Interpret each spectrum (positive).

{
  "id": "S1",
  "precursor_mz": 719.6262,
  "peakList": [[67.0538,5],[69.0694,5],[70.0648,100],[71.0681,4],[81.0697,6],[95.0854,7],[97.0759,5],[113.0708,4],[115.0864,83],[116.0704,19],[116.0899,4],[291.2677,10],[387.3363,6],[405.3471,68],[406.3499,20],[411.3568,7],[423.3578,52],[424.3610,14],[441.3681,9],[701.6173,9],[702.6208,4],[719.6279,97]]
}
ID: Likely formula C44H82N2O5 ([M+H]+, ion C44H83N2O5+). A better scan would help confirm this. Estimated probability 0.86. RT 19.1 min.
Peak assignments: 67.0538 C5H7+; 69.0694 C5H9+; 70.0648 C4H8N+; 81.0697 C6H9+; 95.0854 C7H11+; 97.0759 C5H9N2+; 115.0864 C5H11N2O+; 116.0704 C5H10NO2+; 291.2677 C20H35O+; 387.3363 C25H43N2O+; 405.3471 C25H45N2O2+; 411.3568 C24H47N2O3+; 423.3578 C25H47N2O3+; 441.3681 C25H49N2O4+; 701.6173 C44H81N2O4+ (loss of H2O); 719.6279 precursor
Structure candidates for C44H82N2O5 [M+H]+, most likely first: 11% CCCCCCCCC=CC(CCCCCCCCC(=O)NC(CCCN)C(=O)O)OC(=O)CCCCCCCC=CCCCCCCCCC; 5% CCCCCCCCC=CCCCCCCCC(CC(=O)NC(CCCN)C(=O)O)OC(=O)CCCCCCCC=CCCCCCCCCC (in silico); 84% other

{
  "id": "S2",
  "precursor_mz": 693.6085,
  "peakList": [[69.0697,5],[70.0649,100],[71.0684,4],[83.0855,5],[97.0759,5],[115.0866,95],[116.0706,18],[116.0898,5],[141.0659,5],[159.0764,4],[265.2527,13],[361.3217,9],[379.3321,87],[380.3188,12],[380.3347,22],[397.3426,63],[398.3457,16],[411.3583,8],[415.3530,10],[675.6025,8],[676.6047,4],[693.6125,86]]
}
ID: By mass alone: 116.0706 C5H10NO2+, 115.0866 C5H11N2O+, 70.0649 C4H8N+, 69.0697 C5H9+. RT 19.1 min.

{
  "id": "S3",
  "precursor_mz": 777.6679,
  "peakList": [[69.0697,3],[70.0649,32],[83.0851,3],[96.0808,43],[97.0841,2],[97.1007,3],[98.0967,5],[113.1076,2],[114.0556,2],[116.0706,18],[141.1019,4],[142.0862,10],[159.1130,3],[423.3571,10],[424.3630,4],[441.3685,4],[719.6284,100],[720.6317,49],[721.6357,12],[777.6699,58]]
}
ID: By mass alone: 116.0706 C5H10NO2+, 96.0808 C6H10N+, 70.0649 C4H8N+. RT 19.1 min.

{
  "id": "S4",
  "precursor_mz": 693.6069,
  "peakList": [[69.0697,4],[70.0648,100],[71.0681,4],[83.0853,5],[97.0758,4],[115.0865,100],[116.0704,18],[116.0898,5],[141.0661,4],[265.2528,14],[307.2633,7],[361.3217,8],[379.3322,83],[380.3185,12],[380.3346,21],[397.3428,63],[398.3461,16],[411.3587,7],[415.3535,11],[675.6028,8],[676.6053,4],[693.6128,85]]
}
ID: By mass alone: 116.0704 C5H10NO2+, 115.0865 C5H11N2O+, 70.0648 C4H8N+. RT 19.0 min.

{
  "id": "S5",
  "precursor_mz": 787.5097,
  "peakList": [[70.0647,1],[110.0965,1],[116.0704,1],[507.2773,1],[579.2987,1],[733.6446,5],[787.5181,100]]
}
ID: By mass alone: 116.0704 C5H10NO2+, 110.0965 C7H12N+, 70.0647 C4H8N+. RT 19.0 min.

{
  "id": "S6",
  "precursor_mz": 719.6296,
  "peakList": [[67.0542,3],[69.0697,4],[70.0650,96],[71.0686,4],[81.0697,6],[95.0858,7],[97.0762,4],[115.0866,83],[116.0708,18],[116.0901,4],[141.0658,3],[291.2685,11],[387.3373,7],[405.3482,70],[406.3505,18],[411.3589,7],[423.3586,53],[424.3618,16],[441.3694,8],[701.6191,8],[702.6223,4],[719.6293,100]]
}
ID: Likely formula C44H82N2O5 ([M+H]+, ion C44H83N2O5+). Estimated probability 0.96. RT 19.0 min.
Peak assignments: 69.0697 C5H9+; 70.0650 C4H8N+; 81.0697 C6H9+; 95.0858 C7H11+; 97.0762 C5H9N2+; 115.0866 C5H11N2O+; 116.0708 C5H10NO2+; 291.2685 C20H35O+; 387.3373 C25H43N2O+; 405.3482 C25H45N2O2+; 411.3589 C24H47N2O3+; 423.3586 C25H47N2O3+; 441.3694 C25H49N2O4+; 701.6191 C44H81N2O4+ (loss of H2O); 719.6293 precursor
Structure candidates for C44H82N2O5 [M+H]+, most likely first: 13% CCCCCCCCC=CC(CCCCCCCCC(=O)NC(CCCN)C(=O)O)OC(=O)CCCCCCCC=CCCCCCCCCC; 6% CCCCCCCCC=CCCCCCCCC(CC(=O)NC(CCCN)C(=O)O)OC(=O)CCCCCCCC=CCCCCCCCCC (in silico); 81% other

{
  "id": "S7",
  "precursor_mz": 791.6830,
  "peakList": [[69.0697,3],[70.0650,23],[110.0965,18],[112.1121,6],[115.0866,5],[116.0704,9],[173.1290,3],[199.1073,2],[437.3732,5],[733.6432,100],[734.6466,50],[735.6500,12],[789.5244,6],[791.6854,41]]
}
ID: By mass alone: 116.0704 C5H10NO2+, 112.1121 C7H14N+, 110.0965 C7H12N+, 70.0650 C4H8N+. RT 19.1 min.

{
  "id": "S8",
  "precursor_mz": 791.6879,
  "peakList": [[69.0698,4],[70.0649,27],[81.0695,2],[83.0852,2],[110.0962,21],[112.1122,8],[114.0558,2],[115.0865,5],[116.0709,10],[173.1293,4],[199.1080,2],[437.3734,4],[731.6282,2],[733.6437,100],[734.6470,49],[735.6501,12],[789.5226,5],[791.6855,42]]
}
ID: By mass alone: 116.0709 C5H10NO2+, 112.1122 C7H14N+, 110.0962 C7H12N+, 70.0649 C4H8N+. RT 19.0 min.

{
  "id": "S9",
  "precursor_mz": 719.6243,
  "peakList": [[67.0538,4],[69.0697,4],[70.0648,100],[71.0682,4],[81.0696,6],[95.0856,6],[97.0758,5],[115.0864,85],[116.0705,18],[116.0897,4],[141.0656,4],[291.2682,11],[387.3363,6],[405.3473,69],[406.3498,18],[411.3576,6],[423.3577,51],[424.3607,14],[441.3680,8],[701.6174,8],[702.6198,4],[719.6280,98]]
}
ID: Likely formula C44H82N2O5 ([M+H]+, ion C44H83N2O5+). A better scan would help confirm this. Estimated probability 0.77. RT 19.1 min.
Peak assignments: 70.0648 C4H8N+; 81.0696 C6H9+; 95.0856 C7H11+; 97.0758 C5H9N2+; 115.0864 C5H11N2O+; 116.0705 C5H10NO2+; 141.0656 C6H9N2O2+; 291.2682 C20H35O+; 387.3363 C25H43N2O+; 405.3473 C25H45N2O2+; 411.3576 C24H47N2O3+; 423.3577 C25H47N2O3+; 441.3680 C25H49N2O4+; 701.6174 C44H81N2O4+ (loss of H2O); 719.6280 precursor
Structure candidates for C44H82N2O5 [M+H]+, most likely first: 10% CCCCCCCCC=CC(CCCCCCCCC(=O)NC(CCCN)C(=O)O)OC(=O)CCCCCCCC=CCCCCCCCCC; 4% CCCCCCCCC=CCCCCCCCC(CC(=O)NC(CCCN)C(=O)O)OC(=O)CCCCCCCC=CCCCCCCCCC (in silico); 86% other

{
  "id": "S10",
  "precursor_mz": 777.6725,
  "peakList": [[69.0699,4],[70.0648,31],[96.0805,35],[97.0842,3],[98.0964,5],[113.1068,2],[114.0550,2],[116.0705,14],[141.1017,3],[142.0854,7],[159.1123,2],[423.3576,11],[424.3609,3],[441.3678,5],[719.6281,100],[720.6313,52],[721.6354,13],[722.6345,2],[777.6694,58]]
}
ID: By mass alone: 116.0705 C5H10NO2+, 96.0805 C6H10N+, 70.0648 C4H8N+. RT 19.0 min.

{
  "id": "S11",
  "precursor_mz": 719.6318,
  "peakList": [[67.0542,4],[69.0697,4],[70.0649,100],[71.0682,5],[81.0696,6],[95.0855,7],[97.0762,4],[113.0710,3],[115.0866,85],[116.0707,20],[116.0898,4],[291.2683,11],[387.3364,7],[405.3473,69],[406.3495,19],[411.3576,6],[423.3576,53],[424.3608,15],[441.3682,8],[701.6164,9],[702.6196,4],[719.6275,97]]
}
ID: Likely formula C44H82N2O5 ([M+H]+, ion C44H83N2O5+). Estimated probability 0.96. RT 19.1 min.
Peak assignments: 70.0649 C4H8N+; 81.0696 C6H9+; 95.0855 C7H11+; 97.0762 C5H9N2+; 115.0866 C5H11N2O+; 116.0707 C5H10NO2+; 291.2683 C20H35O+; 387.3364 C25H43N2O+; 405.3473 C25H45N2O2+; 411.3576 C24H47N2O3+; 423.3576 C25H47N2O3+; 441.3682 C25H49N2O4+; 701.6164 C44H81N2O4+ (loss of H2O); 719.6275 precursor
Structure candidates for C44H82N2O5 [M+H]+, most likely first: 13% CCCCCCCCC=CC(CCCCCCCCC(=O)NC(CCCN)C(=O)O)OC(=O)CCCCCCCC=CCCCCCCCCC; 6% CCCCCCCCC=CCCCCCCCC(CC(=O)NC(CCCN)C(=O)O)OC(=O)CCCCCCCC=CCCCCCCCCC (in silico); 81% other

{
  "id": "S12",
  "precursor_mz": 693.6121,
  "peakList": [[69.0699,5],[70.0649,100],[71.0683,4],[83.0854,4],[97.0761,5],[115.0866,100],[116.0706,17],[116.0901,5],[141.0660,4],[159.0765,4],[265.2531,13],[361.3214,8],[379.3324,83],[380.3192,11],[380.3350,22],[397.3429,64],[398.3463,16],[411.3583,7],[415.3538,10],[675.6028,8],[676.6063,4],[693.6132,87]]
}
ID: Likely formula C42H80N2O5 ([M+H]+, ion C42H81N2O5+). Estimated probability 0.97. RT 18.9 min.
Peak assignments: 69.0699 C5H9+; 70.0649 C4H8N+; 97.0761 C5H9N2+; 115.0866 C5H11N2O+; 116.0706 C5H10NO2+; 141.0660 C6H9N2O2+; 265.2531 C18H33O+; 361.3214 C23H41N2O+; 379.3324 C23H43N2O2+; 380.3192 C26H40N2+•; 397.3429 C23H45N2O3+; 411.3583 C24H47N2O3+; 415.3538 C23H47N2O4+; 675.6028 C42H79N2O4+ (loss of H2O); 693.6132 precursor
Structure candidates for C42H80N2O5 [M+H]+, most likely first: 30% CCCCCCCCCCCCCCCC(CC(=O)NC(CCCN)C(=O)O)OC(=O)CCCCCCCCCC1CC1CCCCCC; 6% CCCCCCCCCC=CCCCCCCCC(=O)OC(CCCCCCCCC)CCCCCCCC(=O)NC(CCCN)C(=O)O; 3% CCCCCCCCC=CCCCCCCCCC(=O)OC(CCCCCCCCCCCCCCC)CC(=O)NC(CCCN)C(=O)O (in silico); 61% other

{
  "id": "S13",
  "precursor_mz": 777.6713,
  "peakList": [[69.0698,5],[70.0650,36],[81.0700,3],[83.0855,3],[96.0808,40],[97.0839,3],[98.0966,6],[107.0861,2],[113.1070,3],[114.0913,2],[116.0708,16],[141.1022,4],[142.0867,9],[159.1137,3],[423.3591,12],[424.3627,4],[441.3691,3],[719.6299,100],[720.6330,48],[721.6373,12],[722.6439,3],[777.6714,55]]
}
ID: By mass alone: 142.0867 C7H12NO2+, 116.0708 C5H10NO2+, 98.0966 C6H12N+, 96.0808 C6H10N+, 70.0650 C4H8N+. RT 19.0 min.

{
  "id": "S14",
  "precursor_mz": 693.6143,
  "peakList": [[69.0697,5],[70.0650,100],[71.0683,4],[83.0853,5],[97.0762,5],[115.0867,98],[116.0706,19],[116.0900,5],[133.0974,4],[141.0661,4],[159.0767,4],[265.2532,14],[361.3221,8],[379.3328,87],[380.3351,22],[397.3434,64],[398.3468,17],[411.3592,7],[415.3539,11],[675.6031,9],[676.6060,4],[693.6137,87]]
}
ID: Likely formula C42H80N2O5 ([M+H]+, ion C42H81N2O5+). Class: Carboxylic acids and derivatives. Estimated probability 0.97. RT 19.0 min.
Peak assignments: 69.0697 C5H9+; 70.0650 C4H8N+; 83.0853 C6H11+; 97.0762 C5H9N2+; 115.0867 C5H11N2O+; 116.0706 C5H10NO2+; 141.0661 C6H9N2O2+; 265.2532 C18H33O+; 361.3221 C23H41N2O+; 379.3328 C23H43N2O2+; 397.3434 C23H45N2O3+; 411.3592 C24H47N2O3+; 415.3539 C23H47N2O4+; 675.6031 C42H79N2O4+ (loss of H2O); 693.6137 precursor
Structure candidates for C42H80N2O5 [M+H]+, most likely first: 30% CCCCCCCCCCCCCCCC(CC(=O)NC(CCCN)C(=O)O)OC(=O)CCCCCCCCCC1CC1CCCCCC; 6% CCCCCCCCCC=CCCCCCCCC(=O)OC(CCCCCCCCC)CCCCCCCC(=O)NC(CCCN)C(=O)O; 3% CCCCCCCCC=CCCCCCCCCC(=O)OC(CCCCCCCCCCCCCCC)CC(=O)NC(CCCN)C(=O)O (in silico); 61% other

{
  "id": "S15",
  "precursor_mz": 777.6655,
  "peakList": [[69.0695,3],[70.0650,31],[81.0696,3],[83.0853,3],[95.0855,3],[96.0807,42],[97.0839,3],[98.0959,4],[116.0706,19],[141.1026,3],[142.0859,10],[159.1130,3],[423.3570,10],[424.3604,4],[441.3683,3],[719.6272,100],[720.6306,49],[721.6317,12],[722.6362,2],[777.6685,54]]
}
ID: By mass alone: 116.0706 C5H10NO2+, 96.0807 C6H10N+, 70.0650 C4H8N+. RT 19.1 min.

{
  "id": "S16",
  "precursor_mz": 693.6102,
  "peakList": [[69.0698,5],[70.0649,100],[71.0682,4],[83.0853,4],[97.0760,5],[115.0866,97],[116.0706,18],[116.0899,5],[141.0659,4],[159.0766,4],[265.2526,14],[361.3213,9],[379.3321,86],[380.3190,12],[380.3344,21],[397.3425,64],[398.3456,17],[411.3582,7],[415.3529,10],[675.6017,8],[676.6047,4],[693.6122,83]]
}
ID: Likely formula C42H80N2O5 ([M+H]+, ion C42H81N2O5+). Estimated probability 0.97. RT 19.1 min.
Peak assignments: 69.0698 C5H9+; 70.0649 C4H8N+; 83.0853 C6H11+; 97.0760 C5H9N2+; 115.0866 C5H11N2O+; 116.0706 C5H10NO2+; 141.0659 C6H9N2O2+; 265.2526 C18H33O+; 361.3213 C23H41N2O+; 379.3321 C23H43N2O2+; 380.3190 C26H40N2+•; 397.3425 C23H45N2O3+; 411.3582 C24H47N2O3+; 415.3529 C23H47N2O4+; 675.6017 C42H79N2O4+ (loss of H2O); 693.6122 precursor
Structure candidates for C42H80N2O5 [M+H]+, most likely first: 30% CCCCCCCCCCCCCCCC(CC(=O)NC(CCCN)C(=O)O)OC(=O)CCCCCCCCCC1CC1CCCCCC; 6% CCCCCCCCCC=CCCCCCCCC(=O)OC(CCCCCCCCC)CCCCCCCC(=O)NC(CCCN)C(=O)O; 3% CCCCCCCCC=CCCCCCCCCC(=O)OC(CCCCCCCCCCCCCCC)CC(=O)NC(CCCN)C(=O)O (in silico); 61% other

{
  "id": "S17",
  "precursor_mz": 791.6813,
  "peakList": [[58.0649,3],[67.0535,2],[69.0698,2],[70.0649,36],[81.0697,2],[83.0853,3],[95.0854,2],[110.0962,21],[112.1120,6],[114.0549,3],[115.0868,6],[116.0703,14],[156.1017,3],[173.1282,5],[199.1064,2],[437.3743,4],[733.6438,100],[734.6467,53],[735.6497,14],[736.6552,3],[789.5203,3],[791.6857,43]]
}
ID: By mass alone: 116.0703 C5H10NO2+, 115.0868 C5H11N2O+, 112.1120 C7H14N+, 110.0962 C7H12N+, 70.0649 C4H8N+. RT 19.1 min.

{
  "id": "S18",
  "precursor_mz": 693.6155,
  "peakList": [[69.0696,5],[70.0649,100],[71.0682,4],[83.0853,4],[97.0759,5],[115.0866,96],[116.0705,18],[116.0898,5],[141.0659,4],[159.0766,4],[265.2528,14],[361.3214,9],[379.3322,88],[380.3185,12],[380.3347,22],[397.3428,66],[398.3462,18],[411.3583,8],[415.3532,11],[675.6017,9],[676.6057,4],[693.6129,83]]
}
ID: Likely formula C42H80N2O5 ([M+H]+, ion C42H81N2O5+). Estimated probability 0.97. RT 19.1 min.
Peak assignments: 69.0696 C5H9+; 70.0649 C4H8N+; 83.0853 C6H11+; 97.0759 C5H9N2+; 115.0866 C5H11N2O+; 116.0705 C5H10NO2+; 141.0659 C6H9N2O2+; 265.2528 C18H33O+; 361.3214 C23H41N2O+; 379.3322 C23H43N2O2+; 380.3185 C26H40N2+•; 397.3428 C23H45N2O3+; 411.3583 C24H47N2O3+; 415.3532 C23H47N2O4+; 675.6017 C42H79N2O4+ (loss of H2O); 693.6129 precursor
Structure candidates for C42H80N2O5 [M+H]+, most likely first: 30% CCCCCCCCCCCCCCCC(CC(=O)NC(CCCN)C(=O)O)OC(=O)CCCCCCCCCC1CC1CCCCCC; 6% CCCCCCCCCC=CCCCCCCCC(=O)OC(CCCCCCCCC)CCCCCCCC(=O)NC(CCCN)C(=O)O; 3% CCCCCCCCC=CCCCCCCCCC(=O)OC(CCCCCCCCCCCCCCC)CC(=O)NC(CCCN)C(=O)O (in silico); 61% other

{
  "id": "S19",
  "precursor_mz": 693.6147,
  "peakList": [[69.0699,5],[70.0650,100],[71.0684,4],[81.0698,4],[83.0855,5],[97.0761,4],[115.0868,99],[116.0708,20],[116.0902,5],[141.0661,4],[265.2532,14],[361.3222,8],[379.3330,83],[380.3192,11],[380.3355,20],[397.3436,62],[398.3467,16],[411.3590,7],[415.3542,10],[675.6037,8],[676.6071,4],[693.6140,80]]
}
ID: Likely formula C42H80N2O5 ([M+H]+, ion C42H81N2O5+). Class: Carboxylic acids and derivatives. Estimated probability 0.97. RT 19.0 min.
Peak assignments: 69.0699 C5H9+; 70.0650 C4H8N+; 83.0855 C6H11+; 97.0761 C5H9N2+; 115.0868 C5H11N2O+; 116.0708 C5H10NO2+; 141.0661 C6H9N2O2+; 265.2532 C18H33O+; 361.3222 C23H41N2O+; 379.3330 C23H43N2O2+; 380.3192 C26H40N2+•; 397.3436 C23H45N2O3+; 411.3590 C24H47N2O3+; 415.3542 C23H47N2O4+; 675.6037 C42H79N2O4+ (loss of H2O); 693.6140 precursor
Structure candidates for C42H80N2O5 [M+H]+, most likely first: 30% CCCCCCCCCCCCCCCC(CC(=O)NC(CCCN)C(=O)O)OC(=O)CCCCCCCCCC1CC1CCCCCC; 6% CCCCCCCCCC=CCCCCCCCC(=O)OC(CCCCCCCCC)CCCCCCCC(=O)NC(CCCN)C(=O)O; 3% CCCCCCCCC=CCCCCCCCCC(=O)OC(CCCCCCCCCCCCCCC)CC(=O)NC(CCCN)C(=O)O (in silico); 61% other

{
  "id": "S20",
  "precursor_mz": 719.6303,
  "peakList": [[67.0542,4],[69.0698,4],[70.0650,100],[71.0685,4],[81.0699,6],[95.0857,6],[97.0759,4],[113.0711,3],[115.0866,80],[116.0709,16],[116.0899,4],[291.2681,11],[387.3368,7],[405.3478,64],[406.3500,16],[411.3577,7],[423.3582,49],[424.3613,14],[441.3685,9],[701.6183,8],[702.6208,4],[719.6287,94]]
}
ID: Likely formula C44H82N2O5 ([M+H]+, ion C44H83N2O5+). Estimated probability 0.96. RT 18.9 min.
Peak assignments: 67.0542 C5H7+; 70.0650 C4H8N+; 81.0699 C6H9+; 95.0857 C7H11+; 97.0759 C5H9N2+; 115.0866 C5H11N2O+; 116.0709 C5H10NO2+; 291.2681 C20H35O+; 387.3368 C25H43N2O+; 405.3478 C25H45N2O2+; 411.3577 C24H47N2O3+; 423.3582 C25H47N2O3+; 441.3685 C25H49N2O4+; 701.6183 C44H81N2O4+ (loss of H2O); 719.6287 precursor
Structure candidates for C44H82N2O5 [M+H]+, most likely first: 13% CCCCCCCCC=CC(CCCCCCCCC(=O)NC(CCCN)C(=O)O)OC(=O)CCCCCCCC=CCCCCCCCCC; 6% CCCCCCCCC=CCCCCCCCC(CC(=O)NC(CCCN)C(=O)O)OC(=O)CCCCCCCC=CCCCCCCCCC (in silico); 81% other

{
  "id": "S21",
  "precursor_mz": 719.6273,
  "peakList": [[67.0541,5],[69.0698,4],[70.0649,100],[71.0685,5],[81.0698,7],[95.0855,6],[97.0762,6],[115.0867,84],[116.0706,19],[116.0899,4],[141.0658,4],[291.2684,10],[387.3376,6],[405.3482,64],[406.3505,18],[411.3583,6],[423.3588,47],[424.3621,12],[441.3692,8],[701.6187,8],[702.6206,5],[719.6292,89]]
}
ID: Likely formula C44H82N2O5 ([M+H]+, ion C44H83N2O5+). Estimated probability 0.96. RT 18.9 min.
Peak assignments: 67.0541 C5H7+; 69.0698 C5H9+; 70.0649 C4H8N+; 81.0698 C6H9+; 95.0855 C7H11+; 97.0762 C5H9N2+; 115.0867 C5H11N2O+; 116.0706 C5H10NO2+; 291.2684 C20H35O+; 387.3376 C25H43N2O+; 405.3482 C25H45N2O2+; 411.3583 C24H47N2O3+; 423.3588 C25H47N2O3+; 441.3692 C25H49N2O4+; 701.6187 C44H81N2O4+ (loss of H2O); 719.6292 precursor
Structure candidates for C44H82N2O5 [M+H]+, most likely first: 13% CCCCCCCCC=CC(CCCCCCCCC(=O)NC(CCCN)C(=O)O)OC(=O)CCCCCCCC=CCCCCCCCCC; 6% CCCCCCCCC=CCCCCCCCC(CC(=O)NC(CCCN)C(=O)O)OC(=O)CCCCCCCC=CCCCCCCCCC (in silico); 81% other

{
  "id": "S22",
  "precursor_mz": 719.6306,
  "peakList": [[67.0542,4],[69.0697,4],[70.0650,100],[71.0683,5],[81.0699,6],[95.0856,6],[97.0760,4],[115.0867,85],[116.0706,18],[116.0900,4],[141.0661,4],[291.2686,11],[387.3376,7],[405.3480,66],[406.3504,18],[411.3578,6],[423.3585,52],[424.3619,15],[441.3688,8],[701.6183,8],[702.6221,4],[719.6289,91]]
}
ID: Likely formula C44H82N2O5 ([M+H]+, ion C44H83N2O5+). Estimated probability 0.96. RT 19.0 min.
Peak assignments: 67.0542 C5H7+; 70.0650 C4H8N+; 81.0699 C6H9+; 95.0856 C7H11+; 97.0760 C5H9N2+; 115.0867 C5H11N2O+; 116.0706 C5H10NO2+; 141.0661 C6H9N2O2+; 291.2686 C20H35O+; 387.3376 C25H43N2O+; 405.3480 C25H45N2O2+; 411.3578 C24H47N2O3+; 423.3585 C25H47N2O3+; 441.3688 C25H49N2O4+; 701.6183 C44H81N2O4+ (loss of H2O); 719.6289 precursor
Structure candidates for C44H82N2O5 [M+H]+, most likely first: 13% CCCCCCCCC=CC(CCCCCCCCC(=O)NC(CCCN)C(=O)O)OC(=O)CCCCCCCC=CCCCCCCCCC; 6% CCCCCCCCC=CCCCCCCCC(CC(=O)NC(CCCN)C(=O)O)OC(=O)CCCCCCCC=CCCCCCCCCC (in silico); 81% other

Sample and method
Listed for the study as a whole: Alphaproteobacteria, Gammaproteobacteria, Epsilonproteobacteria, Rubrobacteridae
Acquired on: maXis
Study design: Sixty difficult-to-grow marine and terrestrial bacterial strains from four phyla were cultivated and their intracellular metabolomes profiled by LC-MS/MS. The aim was to compare metabolic potential across strains and phyla and pre-select promising producers of novel natural products. The design has one extract per strain and no treatment groups.
Material: bacterial cells
Method: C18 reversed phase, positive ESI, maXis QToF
Extract: acetone extract of biomass
Dataset: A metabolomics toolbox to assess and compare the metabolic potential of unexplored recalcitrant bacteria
